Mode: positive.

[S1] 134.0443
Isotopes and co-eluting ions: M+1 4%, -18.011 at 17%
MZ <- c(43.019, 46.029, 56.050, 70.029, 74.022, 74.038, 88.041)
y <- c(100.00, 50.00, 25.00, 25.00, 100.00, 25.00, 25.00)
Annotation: Composition C4H8NO4+; not identified further. A better scan would help confirm this. Some main peaks are unassigned, so the spectrum may be mixed. Retention time: 405 s.

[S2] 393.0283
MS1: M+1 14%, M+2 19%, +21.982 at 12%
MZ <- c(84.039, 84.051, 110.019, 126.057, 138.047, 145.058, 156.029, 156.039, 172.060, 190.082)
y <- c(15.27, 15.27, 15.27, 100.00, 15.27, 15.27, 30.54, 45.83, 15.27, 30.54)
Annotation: [M+K]+ of C10H18N4O6S2; a weak lead is Cys-Gly disulfide, NC(CSSCC(N)C(=O)NCC(=O)O)C(=O)NCC(=O)O or something close to it. Likely class: Carboxylic acids and derivatives. Another ion of the same compound would help confirm this. Confidence 0.68. Retention time: 416 s.
Annotated peaks: 190.082: C6H12N3O4+ | 172.060: C7H10NO4+ | 156.039: C5H6N3O3+ | 156.029: C6H6NO4+

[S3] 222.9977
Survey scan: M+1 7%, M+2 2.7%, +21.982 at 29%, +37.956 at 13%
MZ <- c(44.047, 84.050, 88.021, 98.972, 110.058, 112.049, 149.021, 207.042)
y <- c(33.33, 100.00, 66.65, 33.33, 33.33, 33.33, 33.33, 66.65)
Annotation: Composition C4H9NaO7P+; not identified further. Another ion of the same compound would help confirm this. Some main peaks are unassigned, so the spectrum may be mixed. Retention time: 412 s.

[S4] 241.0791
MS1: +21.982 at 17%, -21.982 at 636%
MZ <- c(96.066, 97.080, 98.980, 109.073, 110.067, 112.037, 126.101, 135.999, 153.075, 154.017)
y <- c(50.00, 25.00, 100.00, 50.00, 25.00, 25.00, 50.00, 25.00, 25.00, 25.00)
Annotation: Composition C8H14N2NaO5+; not identified further. Another ion of the same compound would help confirm this. Retention time: 412 s.

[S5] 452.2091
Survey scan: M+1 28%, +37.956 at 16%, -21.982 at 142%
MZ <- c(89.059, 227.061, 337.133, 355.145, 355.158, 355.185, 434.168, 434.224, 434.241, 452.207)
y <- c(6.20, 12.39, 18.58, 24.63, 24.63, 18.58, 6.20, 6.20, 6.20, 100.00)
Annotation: Likely formula C18H31N5O7 ([M+Na]+, ion C18H31N5NaO7+). Another ion of the same compound would help confirm this. Confidence 0.80. Retention time: 410 s.
Annotated peaks: 452.207: precursor | 355.145: C14H24N2NaO7+ (C4H7N3 lost) | 89.059: C4H9O2+

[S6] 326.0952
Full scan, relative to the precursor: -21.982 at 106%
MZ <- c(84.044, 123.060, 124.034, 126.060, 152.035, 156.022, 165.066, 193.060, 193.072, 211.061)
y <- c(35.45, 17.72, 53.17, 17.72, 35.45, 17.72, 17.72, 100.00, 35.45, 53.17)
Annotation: Low-mass fragments fit 84.044 C4H6NO+. Possible markers: 84.044 (glutamate or glutamine fragment). No formula scored well. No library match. Retention time: 412 s.

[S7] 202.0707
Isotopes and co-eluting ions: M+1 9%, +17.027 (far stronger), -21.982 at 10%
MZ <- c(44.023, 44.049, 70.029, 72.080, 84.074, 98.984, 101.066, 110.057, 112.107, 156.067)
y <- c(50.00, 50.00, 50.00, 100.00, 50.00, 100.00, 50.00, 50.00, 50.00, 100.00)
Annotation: Composition C8H12NO5+; not identified further. Another ion of the same compound would help confirm this. Retention time: 412 s.

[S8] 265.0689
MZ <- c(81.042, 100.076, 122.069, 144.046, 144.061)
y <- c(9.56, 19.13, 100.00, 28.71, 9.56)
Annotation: Likely Carnosine, NCCC(=O)NC(Cc1cnc[nH]1)C(=O)O (C9H14N4O3, [M+K]+). Likely class: Peptidomimetics. Another ion of the same compound would help confirm this. Confidence 0.80. Retention time: 415 s.
Annotated peaks: 100.076: C5H10NO+ (C4H4KN3O2 lost)

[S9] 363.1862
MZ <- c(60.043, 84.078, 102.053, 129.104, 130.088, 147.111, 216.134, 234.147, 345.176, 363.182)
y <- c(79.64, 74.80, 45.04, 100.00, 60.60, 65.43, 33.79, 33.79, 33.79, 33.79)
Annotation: Mass differences fit H2O to 345.176. Low-mass fragments fit 147.111 C6H15N2O2+. No formula scored well. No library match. Retention time: 414 s.

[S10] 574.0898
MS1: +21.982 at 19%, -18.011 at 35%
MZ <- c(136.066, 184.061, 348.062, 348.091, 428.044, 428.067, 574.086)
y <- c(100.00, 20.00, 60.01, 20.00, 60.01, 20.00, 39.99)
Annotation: Likely formula C16H25N5O14P2 ([M+H]+, ion C16H26N5O14P2+). A better scan would help confirm this. Confidence 0.75. Retention time: 409 s.
Ranked candidates for C16H25N5O14P2 [M+H]+: CC1OC(OP(=O)(O)OP(=O)(O)OCC2OC(n3cnc4c(N)ncnc43)C(O)C2O)C(O)C(O)C1O 28% | Nc1ncnc2c1ncn2C1OC(COP(=O)(O)OP(=O)(O)C2OC(CO)C(O)C(O)C2O)C(O)C1O 9% | COP(=O)(OCC1OC(n2cnc3c(N)ncnc32)C(O)C1O)OP(=O)(O)OCC1OC(O)C(O)C1O 9% | COC1OC(COP(=O)(O)OP(=O)(O)OCC2OC(n3cnc4c(N)ncnc43)C(O)C2O)C(O)C1O 6% | CC(OP(=O)(OCC1OC(n2cnc3c(N)ncnc32)C(O)C1O)OP(=O)(O)O)C(O)C(O)C(O)C=O 4% | none of these 44%

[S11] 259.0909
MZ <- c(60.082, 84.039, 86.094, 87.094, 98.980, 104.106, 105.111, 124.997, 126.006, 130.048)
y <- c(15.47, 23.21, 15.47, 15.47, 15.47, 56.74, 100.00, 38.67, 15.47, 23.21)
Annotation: Mass differences fit C5H7NO3 to 130.048. Low-mass fragments fit 104.106 C5H14NO+, 60.082 C3H10N+. Possible markers: 104.106 (choline). No formula scored well. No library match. Retention time: 404 s.

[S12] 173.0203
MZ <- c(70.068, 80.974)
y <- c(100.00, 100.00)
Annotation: Likely formula C3H9O6P ([M+H]+, ion C3H10O6P+). A better scan would help confirm this. Confidence 0.77. Retention time: 408 s.
Annotated peaks: 80.974: H2O3P+ (C3H8O3 lost)
Ranked candidates for C3H9O6P [M+H]+: Glycerol 2-phosphate, O=P(O)(O)OC(CO)CO 37% | Glycerol 3-phosphate, O=P(O)(O)OCC(O)CO 6% | 1,3-dihydroxypropyl dihydrogen phosphate, O=P(O)(O)OC(O)CCO 3% | 1,1-dihydroxypropan-2-yl dihydrogen phosphate, CC(OP(=O)(O)O)C(O)O 3% | none of these 51%

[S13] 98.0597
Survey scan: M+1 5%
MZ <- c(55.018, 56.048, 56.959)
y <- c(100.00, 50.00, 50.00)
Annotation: Tentative composition C5H8NO+. Confidence 0.88. Retention time: 412 s.
Annotated peaks: 55.018: C3H3O+ (C2H5N lost)
Ranked candidates for C5H7NO [M+H]+: 3,5-dimethyl-1,2-oxazole, Cc1cc(C)on1 24% | 2,4-Dimethyloxazole, Cc1coc(C)n1 8% | 4-iminopent-1-en-3-one, C=CC(=O)C(C)=N 5% | none of these 63%

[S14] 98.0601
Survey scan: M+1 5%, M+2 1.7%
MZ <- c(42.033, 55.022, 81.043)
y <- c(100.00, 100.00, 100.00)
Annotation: Tentative composition C5H8NO+. A better scan would help confirm this. Some main peaks are unassigned, so the spectrum may be mixed. Retention time: 411 s.

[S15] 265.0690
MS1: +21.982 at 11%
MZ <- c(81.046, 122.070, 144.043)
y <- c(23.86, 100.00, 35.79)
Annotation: Likely Carnosine, NCCC(=O)NC(Cc1cnc[nH]1)C(=O)O (C9H14N4O3, [M+K]+). Likely class: Peptidomimetics. Another ion of the same compound would help confirm this. Confidence 0.80. Retention time: 414 s.
Annotated peaks: 144.043: C4H11KNO2+ (C5H3N3O lost) | 122.070: C6H8N3+ (C3H6KNO3 lost) | 81.046: C4H5N2+ from *Cc1cnc[nH]1

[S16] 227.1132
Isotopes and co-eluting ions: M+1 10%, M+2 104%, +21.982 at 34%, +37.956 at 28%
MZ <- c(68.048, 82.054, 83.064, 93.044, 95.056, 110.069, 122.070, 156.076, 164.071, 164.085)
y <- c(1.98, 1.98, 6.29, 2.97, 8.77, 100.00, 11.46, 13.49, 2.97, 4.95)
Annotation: Composition C9H15N4O3+; not identified further. A better scan would help confirm this. Retention time: 414 s.

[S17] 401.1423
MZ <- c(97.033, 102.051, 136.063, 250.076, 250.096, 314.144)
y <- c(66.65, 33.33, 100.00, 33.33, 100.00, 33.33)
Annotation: Tentative composition C14H26KN4O7+. Another ion of the same compound would help confirm this. Confidence 0.70. Retention time: 414 s.
Annotated peaks: 314.144: C12H25KN3O4+ (C2HNO3 lost) | 250.096: C10H17KN3O2+ (C4H9NO5 lost) | 250.076: C13H13KN3+ (CH13NO7 lost)

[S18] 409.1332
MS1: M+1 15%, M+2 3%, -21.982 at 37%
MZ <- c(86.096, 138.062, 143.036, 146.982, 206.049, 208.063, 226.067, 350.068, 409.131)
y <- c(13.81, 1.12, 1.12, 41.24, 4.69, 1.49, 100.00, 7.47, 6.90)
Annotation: Likely formula C13H27N2O9P ([M+Na]+, ion C13H27N2NaO9P+). Confidence 0.83. Retention time: 404 s.
Annotated peaks: 409.131: precursor | 226.067: C8H13NNaO5+ (C5H14NO4P lost) | 146.982: C2H5NaO4P+ | 86.096: C5H12N+
Ranked candidates for C13H27N2O9P [M+Na]+: CC(=O)NC1C(OP(=O)([O-])OCC[N+](C)(C)C)OC(CO)C(O)C1O (in silico) 15% | none of these 85%

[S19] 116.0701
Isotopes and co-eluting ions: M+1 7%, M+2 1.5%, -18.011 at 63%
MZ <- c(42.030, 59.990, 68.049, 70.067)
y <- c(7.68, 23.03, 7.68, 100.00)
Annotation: Composition C5H10NO2+; not identified further. Retention time: 412 s.

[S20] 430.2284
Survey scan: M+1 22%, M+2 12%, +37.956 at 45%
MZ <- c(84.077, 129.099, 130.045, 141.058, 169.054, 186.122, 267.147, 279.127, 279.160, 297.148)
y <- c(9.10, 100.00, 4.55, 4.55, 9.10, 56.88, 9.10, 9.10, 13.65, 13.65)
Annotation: Likely formula C18H31N5O7 ([M+H]+, ion C18H32N5O7+). A better scan would help confirm this. Confidence 0.85. Retention time: 410 s.
Annotated peaks: 279.127: C9H19N4O6+ (C9H13NO lost) | 186.122: C8H16N3O2+
Ranked candidates for C18H31N5O7 [M+H]+: NCCCCC(NC(=O)CNC(=O)C(N)CCC(=O)O)C(=O)N1CCCC1C(=O)O (in silico) 7% | NCCCCC(N)C(=O)NCC(=O)NC(CCC(=O)O)C(=O)N1CCCC1C(=O)O (in silico) 3% | none of these 90%

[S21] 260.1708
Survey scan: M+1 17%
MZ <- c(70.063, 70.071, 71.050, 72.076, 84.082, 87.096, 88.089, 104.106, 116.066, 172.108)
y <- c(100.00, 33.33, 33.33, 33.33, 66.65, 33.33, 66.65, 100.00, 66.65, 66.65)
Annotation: Tentative composition C10H22N5O3+. The call may need more than this one scan. Confidence 0.66. Retention time: 415 s.
Annotated peaks: 172.108: C7H14N3O2+ (C3H8N2O lost) | 84.082: C5H10N+ (C5H12N4O3 lost) | 71.050: C4H7O+ (C6H15N5O2 lost)
Ranked candidates for C10H21N5O3 [M+H]+: CN(C)C(=N)NCCCC(N)C(=O)NCC(=O)O (in silico) 14% | none of these 86%

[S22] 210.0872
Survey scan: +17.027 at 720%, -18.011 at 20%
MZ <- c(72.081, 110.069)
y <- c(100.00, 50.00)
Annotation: Composition C9H12N3O3+; not identified further. Another ion of the same compound would help confirm this. Retention time: 415 s.

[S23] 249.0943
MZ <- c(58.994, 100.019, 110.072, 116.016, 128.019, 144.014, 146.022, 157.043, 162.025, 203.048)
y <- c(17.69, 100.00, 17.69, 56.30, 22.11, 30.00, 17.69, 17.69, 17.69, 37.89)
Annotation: Composition C9H14N4NaO3+; not identified further. Another ion of the same compound would help confirm this. Some main peaks are unassigned, so the spectrum may be mixed. The spectrum may be mixed. Retention time: 414 s.

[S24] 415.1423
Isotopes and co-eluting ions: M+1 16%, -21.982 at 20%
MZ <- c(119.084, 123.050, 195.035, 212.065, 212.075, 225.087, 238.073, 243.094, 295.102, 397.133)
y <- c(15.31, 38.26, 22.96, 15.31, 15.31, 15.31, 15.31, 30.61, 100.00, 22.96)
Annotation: Mass differences fit H2O to 397.133, C8H13NO5 to 212.065. Tentative formulas, best first: C20H23N4O4S+ (92% of fragment height); C16H23N4O9+ (87% of fragment height). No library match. Retention time: 416 s.

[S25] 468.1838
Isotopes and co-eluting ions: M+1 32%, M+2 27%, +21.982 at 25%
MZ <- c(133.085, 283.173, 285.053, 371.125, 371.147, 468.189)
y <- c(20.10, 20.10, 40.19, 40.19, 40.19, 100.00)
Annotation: Likely formula C18H31N5O7 ([M+K]+, ion C18H31KN5O7+). Another ion of the same compound would help confirm this. Confidence 0.82. Retention time: 411 s.

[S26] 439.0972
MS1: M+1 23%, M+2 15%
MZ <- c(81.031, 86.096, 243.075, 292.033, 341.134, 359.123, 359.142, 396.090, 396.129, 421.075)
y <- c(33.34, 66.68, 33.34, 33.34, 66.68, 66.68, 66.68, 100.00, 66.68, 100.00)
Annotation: Composition C17H20N4O8P+; not identified further. A better scan would help confirm this. Retention time: 405 s.

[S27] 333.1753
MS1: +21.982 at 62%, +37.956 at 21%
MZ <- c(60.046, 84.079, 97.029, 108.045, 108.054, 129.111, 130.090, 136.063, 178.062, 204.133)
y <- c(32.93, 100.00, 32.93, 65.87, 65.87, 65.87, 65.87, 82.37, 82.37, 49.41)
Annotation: Mass differences fit C5H7NO3 to 204.133. Low-mass fragments fit 108.045 C6H6NO+, 84.079 C5H10N+. Possible markers: 84.079 (lysine or pipecolate immonium). No formula scored well. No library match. Retention time: 406 s.

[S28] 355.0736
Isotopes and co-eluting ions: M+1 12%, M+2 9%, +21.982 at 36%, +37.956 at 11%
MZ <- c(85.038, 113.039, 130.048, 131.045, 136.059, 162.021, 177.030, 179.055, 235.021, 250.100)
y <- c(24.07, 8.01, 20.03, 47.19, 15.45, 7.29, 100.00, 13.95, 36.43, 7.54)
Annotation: [M+H]+ of C10H18N4O6S2; probably Cys-Gly disulfide, NC(CSSCC(N)C(=O)NCC(=O)O)C(=O)NCC(=O)O or a near isomer. Likely class: Carboxylic acids and derivatives. Confidence 0.72. Retention time: 416 s.
Annotated peaks: 235.021: C7H11N2O3S2+ (C3H8N2O3 lost) | 177.030: C8H5N2O3+ (C2H14N2O3S2 lost) | 162.021: C5H8NO3S+ (C5H11N3O3S lost) | 136.059: C4H10NO4+ | 131.045: C4H7N2O3+
Ranked candidates for C10H18N4O6S2 [M+H]+: Cys-Gly disulfide, NC(CSSCC(N)C(=O)NCC(=O)O)C(=O)NCC(=O)O 72% | none of these 28%

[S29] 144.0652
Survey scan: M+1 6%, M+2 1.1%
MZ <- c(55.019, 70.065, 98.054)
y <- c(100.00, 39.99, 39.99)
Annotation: Likely formula C6H9NO3 ([M+H]+, ion C6H10NO3+). Some main peaks are unassigned, so the spectrum may be mixed. Retention time: 412 s.

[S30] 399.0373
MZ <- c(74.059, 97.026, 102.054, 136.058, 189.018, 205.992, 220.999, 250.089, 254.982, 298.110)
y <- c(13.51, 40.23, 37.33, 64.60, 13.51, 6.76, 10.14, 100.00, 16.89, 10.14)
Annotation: Low-mass fragments fit 102.054 C4H8NO2+, 74.059 C3H8NO+. No formula scored well. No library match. The spectrum may be mixed. Retention time: 415 s.

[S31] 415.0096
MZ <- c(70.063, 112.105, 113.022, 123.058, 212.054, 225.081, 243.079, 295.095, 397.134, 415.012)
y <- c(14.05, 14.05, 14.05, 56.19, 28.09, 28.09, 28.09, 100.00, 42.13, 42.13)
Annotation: Tentative composition C10H17KN4NaO6S2+. Another ion of the same compound would help confirm this. Confidence 0.66. The spectrum may be mixed. Retention time: 415 s.
Annotated peaks: 415.012: precursor | 243.079: C8H16N2NaO3S+ (C2HKN2O3S lost)

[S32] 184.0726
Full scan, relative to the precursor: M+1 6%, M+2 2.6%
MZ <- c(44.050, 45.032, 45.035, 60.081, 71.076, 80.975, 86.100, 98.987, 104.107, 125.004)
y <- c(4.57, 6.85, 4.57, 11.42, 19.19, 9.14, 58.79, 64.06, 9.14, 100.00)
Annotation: Composition C5H15NO4P+; not identified further. A better scan would help confirm this. Some main peaks are unassigned, so the spectrum may be mixed. Retention time: 404 s.

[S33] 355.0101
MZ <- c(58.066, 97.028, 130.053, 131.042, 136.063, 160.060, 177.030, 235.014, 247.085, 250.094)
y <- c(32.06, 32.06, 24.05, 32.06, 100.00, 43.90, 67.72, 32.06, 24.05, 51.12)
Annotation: Low-mass fragments fit 58.066 C3H8N+. No formula scored well. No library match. Retention time: 413 s.

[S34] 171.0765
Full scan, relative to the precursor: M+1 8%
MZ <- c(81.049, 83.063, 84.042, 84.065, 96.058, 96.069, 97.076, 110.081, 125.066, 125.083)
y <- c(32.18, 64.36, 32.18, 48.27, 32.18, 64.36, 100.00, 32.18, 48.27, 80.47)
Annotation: Tentative composition C7H11N2O3+. Retention time: 412 s.

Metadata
Organism or sample type: Homo sapiens
Instrument: ABI Sciex 6600 TripleTOF
Study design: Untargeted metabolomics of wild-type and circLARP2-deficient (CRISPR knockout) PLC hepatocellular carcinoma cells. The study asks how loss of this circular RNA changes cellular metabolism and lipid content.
Material: Cultured cells
Genotype: circLARP2 knockout
Strain: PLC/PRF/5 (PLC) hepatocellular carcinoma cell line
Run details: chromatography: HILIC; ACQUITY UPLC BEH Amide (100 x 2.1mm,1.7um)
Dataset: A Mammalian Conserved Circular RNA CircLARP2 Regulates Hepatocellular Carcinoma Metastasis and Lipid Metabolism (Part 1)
